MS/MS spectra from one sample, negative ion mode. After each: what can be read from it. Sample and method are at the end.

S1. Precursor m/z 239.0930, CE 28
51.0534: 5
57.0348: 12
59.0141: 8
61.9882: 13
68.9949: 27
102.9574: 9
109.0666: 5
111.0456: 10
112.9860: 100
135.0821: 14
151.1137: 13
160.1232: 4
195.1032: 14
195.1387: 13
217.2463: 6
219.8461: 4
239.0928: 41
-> Best ion formula, uncertain: C12H15O5-. Another ion of the same compound would help confirm this. Some main peaks are unassigned, so the spectrum may be mixed. The spectrum may be mixed. Observed at 861 s.

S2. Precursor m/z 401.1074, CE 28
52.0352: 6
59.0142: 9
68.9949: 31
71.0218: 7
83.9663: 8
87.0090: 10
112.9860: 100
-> Small ions: 87.0090 C3H3O3-, 59.0142 C2H3O2-. No confident formula. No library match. The spectrum may be mixed. Observed at 862 s.

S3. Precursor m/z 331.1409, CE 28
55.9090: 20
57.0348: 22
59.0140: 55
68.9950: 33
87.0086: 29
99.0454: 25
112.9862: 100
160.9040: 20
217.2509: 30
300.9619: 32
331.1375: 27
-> Small ions: 99.0454 C5H7O2-, 87.0086 C3H3O3-, 59.0140 C2H3O2-, 57.0348 C3H5O-. No confident formula. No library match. The spectrum may be mixed. Observed at 863 s.

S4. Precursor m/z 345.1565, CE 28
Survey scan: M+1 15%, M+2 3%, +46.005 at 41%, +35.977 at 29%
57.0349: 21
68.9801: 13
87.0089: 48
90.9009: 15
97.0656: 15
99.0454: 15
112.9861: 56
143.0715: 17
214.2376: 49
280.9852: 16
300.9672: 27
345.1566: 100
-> Best ion formula, uncertain: C16H25O8-. This scan alone may not settle the call. Observed at 864 s.

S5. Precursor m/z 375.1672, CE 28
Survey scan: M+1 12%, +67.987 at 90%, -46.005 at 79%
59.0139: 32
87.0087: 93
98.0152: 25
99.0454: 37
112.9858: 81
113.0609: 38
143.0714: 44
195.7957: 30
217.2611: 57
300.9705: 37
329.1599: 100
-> Best ion formula, uncertain: C17H27O9-. This scan alone may not settle the call. Estimated probability 0.76. Observed at 864 s.
Peak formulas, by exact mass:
m/z 329.1599 C16H25O7- loss of CH2O2
m/z 143.0714 C7H11O3-
m/z 113.0609 C6H9O2-
m/z 99.0454 C5H7O2-
m/z 87.0087 C3H3O3-
m/z 59.0139 C2H3O2-

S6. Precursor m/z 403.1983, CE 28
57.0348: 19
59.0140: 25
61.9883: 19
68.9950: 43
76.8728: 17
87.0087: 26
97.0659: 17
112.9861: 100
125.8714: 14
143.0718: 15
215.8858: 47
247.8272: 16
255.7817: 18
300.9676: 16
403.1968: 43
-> Best ion formula, uncertain: C19H31O9-. This spectrum alone may not be enough to confirm it. Some main peaks are unassigned, so the spectrum may be mixed. The spectrum may be mixed. Observed at 868 s.

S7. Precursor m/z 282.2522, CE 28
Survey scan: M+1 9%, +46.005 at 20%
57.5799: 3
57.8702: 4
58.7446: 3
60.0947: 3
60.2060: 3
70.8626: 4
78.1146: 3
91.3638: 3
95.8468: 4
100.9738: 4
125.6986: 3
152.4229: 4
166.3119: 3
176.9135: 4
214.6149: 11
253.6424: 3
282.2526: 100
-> Best ion formula, uncertain: C18H33O2-. What was isolated is the M+1 isotope of that ion. Observed at 874 s.

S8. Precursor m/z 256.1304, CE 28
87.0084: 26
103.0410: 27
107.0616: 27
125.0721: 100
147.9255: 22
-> Best ion formula, uncertain: C11H18N3O4-. Estimated probability 0.52. The spectrum may be mixed. Observed at 876 s.
Peak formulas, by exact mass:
m/z 125.0721 C6H9N2O-
m/z 107.0616 C6H7N2-
m/z 103.0410 C4H7O3-
m/z 87.0084 C3H3O3-

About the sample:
Source: Mus musculus
Acquired on: Thermo Q Exactive HF hybrid Orbitrap
Preparation in this study: Liver homogenised in PBS, SPLASH internal standards, Bligh-Dyer extraction, resuspended in methanol:chloroform 9:1; Vanquish UHPLC with Q Exactive HF, data-dependent acquisition, positive and negative ESI.
Study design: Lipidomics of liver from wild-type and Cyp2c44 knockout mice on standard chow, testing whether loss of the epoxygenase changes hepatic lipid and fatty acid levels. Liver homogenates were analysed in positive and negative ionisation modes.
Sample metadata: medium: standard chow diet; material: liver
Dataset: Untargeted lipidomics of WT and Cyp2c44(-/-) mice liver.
